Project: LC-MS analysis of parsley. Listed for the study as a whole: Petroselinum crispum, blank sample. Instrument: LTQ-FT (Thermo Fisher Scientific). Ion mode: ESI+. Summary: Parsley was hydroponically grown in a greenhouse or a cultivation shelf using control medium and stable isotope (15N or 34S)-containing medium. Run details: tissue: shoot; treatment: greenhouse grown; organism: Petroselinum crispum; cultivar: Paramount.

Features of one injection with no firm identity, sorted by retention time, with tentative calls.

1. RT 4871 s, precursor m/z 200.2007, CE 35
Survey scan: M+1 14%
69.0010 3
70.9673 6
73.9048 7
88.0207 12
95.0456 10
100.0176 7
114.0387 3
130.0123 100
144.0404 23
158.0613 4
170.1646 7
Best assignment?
Best ion formula, uncertain: C12H26NO+. Much of the strong signal is not assigned to this ion.

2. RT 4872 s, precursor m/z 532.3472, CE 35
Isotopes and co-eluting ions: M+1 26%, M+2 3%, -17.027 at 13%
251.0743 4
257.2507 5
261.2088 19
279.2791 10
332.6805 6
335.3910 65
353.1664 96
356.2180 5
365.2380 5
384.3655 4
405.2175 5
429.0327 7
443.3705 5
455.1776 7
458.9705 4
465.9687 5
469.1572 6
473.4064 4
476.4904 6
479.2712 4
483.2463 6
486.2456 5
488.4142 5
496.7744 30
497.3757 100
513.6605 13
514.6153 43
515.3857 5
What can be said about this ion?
Best ion formula, uncertain: C27H50NO9+. This scan alone may not settle the call. Much of the strong signal is not assigned to this ion.

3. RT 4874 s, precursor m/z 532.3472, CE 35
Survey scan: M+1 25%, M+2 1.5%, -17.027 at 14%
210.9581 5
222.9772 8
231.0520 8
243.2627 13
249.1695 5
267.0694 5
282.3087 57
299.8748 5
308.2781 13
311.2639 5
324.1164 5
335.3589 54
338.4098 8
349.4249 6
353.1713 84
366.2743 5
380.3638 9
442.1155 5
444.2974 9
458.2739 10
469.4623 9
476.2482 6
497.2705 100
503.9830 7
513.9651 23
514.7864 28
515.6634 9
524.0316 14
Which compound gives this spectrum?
Best ion formula, uncertain: C27H50NO9+. This scan alone may not settle the call. Much of the strong signal is not assigned to this ion.

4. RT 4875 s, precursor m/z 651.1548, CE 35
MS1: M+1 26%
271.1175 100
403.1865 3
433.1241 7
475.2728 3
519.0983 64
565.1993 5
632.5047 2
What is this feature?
The ion is C29H31O17+. This scan alone may not settle the call.
Peak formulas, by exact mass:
  519.0983 C20H23O16+
  271.1175 C13H19O6+

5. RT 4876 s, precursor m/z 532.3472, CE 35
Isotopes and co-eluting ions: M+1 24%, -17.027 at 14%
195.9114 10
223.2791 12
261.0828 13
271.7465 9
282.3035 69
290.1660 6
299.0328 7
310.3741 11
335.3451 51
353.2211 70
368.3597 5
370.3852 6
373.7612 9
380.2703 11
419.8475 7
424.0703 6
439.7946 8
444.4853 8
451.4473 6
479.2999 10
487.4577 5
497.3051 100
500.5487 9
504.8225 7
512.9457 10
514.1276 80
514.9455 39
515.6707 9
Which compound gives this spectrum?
Best ion formula, uncertain: C27H50NO9+. This scan alone may not settle the call. Much of the strong signal is not assigned to this ion.

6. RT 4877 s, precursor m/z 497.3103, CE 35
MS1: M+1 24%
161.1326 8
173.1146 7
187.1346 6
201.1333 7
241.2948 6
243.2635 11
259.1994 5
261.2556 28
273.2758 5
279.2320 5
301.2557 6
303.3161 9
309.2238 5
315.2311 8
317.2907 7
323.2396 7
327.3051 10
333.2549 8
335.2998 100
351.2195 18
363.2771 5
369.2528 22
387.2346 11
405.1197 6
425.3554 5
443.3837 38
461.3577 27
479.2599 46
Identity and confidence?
Best ion formula, uncertain: C27H45O8+. This scan alone may not settle the call.

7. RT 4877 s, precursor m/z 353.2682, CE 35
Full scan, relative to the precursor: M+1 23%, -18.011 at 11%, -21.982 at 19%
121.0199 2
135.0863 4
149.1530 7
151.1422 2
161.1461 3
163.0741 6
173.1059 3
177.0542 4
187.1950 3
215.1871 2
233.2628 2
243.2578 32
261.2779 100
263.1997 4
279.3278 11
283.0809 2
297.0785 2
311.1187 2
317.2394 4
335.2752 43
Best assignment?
The ion is C21H37O4+. This scan alone may not settle the call.

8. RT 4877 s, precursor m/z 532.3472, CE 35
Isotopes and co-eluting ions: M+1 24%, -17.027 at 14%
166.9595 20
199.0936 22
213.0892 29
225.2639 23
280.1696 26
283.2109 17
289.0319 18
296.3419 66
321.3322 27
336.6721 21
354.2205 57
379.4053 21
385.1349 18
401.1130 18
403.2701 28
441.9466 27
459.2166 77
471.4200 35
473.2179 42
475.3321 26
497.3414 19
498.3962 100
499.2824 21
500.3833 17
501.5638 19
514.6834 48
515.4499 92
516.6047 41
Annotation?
Best ion formula, uncertain: C27H50NO9+. This scan alone may not settle the call. Much of the strong signal is not assigned to this ion.

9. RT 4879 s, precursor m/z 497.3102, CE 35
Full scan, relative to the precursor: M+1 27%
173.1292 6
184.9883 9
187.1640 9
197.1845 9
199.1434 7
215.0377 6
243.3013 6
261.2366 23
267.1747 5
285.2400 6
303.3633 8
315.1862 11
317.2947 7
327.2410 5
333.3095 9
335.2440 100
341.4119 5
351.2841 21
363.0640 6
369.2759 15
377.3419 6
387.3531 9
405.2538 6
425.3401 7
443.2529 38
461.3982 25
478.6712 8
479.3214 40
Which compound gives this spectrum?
Best ion formula, uncertain: C27H45O8+. This scan alone may not settle the call. Much of the strong signal is not assigned to this ion.

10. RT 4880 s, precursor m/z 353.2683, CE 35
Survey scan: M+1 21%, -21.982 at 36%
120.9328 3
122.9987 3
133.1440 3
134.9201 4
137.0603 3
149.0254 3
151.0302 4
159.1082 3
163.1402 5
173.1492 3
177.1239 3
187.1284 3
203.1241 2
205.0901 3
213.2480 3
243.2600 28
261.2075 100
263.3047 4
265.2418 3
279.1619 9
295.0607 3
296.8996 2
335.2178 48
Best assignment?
The ion is C21H37O4+. This scan alone may not settle the call.

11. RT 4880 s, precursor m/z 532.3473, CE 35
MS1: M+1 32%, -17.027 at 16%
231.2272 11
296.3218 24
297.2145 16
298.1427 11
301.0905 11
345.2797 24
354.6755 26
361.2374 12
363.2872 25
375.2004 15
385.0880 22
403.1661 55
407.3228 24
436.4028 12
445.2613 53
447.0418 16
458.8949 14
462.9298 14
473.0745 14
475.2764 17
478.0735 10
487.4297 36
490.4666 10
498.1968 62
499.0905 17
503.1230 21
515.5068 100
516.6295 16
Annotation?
Best ion formula, uncertain: C27H50NO9+. This scan alone may not settle the call. Much of the strong signal is not assigned to this ion.

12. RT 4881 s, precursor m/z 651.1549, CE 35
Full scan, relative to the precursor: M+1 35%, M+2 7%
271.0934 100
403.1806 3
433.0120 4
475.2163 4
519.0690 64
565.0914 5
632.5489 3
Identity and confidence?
The ion is C29H31O17+. This scan alone may not settle the call. Much of the strong signal is not assigned to this ion.

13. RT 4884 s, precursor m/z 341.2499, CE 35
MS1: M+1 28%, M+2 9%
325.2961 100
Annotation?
Best ion formula, uncertain: C20H37O2S+. This scan alone may not settle the call. Much of the strong signal is not assigned to this ion.

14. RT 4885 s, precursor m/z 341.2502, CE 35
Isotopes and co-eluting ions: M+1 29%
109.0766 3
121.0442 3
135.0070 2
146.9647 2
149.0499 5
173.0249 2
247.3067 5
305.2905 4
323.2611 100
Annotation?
Best ion formula, uncertain: C20H37O2S+. This scan alone may not settle the call. Much of the strong signal is not assigned to this ion.

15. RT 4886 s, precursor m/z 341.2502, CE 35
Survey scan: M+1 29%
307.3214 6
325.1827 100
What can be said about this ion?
Best ion formula, uncertain: C20H37O2S+. This scan alone may not settle the call. Much of the strong signal is not assigned to this ion.

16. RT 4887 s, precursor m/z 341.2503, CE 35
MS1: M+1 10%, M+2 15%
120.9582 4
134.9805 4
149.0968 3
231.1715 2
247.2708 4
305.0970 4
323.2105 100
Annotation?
Best ion formula, uncertain: C20H37O2S+. This scan alone may not settle the call. Much of the strong signal is not assigned to this ion.

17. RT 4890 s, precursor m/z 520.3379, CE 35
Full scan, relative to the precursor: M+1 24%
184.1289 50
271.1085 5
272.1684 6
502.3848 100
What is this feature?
Best ion formula, uncertain: C26H51NO7P+. This scan alone may not settle the call. Much of the strong signal is not assigned to this ion.

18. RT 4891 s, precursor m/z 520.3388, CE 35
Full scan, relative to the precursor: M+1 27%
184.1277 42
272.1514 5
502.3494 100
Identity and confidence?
Best ion formula, uncertain: C26H51NO7P+. This scan alone may not settle the call. Much of the strong signal is not assigned to this ion.

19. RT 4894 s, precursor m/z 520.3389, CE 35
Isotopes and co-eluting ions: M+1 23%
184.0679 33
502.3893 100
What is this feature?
Best ion formula, uncertain: C26H51NO7P+. Much of the strong signal is not assigned to this ion.
